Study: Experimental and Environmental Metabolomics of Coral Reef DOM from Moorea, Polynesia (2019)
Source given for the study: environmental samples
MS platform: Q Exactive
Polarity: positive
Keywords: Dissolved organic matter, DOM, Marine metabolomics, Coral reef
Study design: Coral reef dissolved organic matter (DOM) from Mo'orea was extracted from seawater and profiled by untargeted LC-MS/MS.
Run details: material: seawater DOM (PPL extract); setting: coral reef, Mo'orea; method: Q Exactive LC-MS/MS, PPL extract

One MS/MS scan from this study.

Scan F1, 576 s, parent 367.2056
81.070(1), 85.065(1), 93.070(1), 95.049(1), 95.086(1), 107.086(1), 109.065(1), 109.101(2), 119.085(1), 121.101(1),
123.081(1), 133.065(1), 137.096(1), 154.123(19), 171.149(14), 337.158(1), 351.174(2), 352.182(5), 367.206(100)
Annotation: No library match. Candidate ion formulas, none certain: C19H31N2O3S+ 0.25. Small ions: 171.149 C9H19N2O+, 154.123 C9H16NO+, 109.101 C8H13+, 95.086 C7H11+, 81.070 C6H9+.
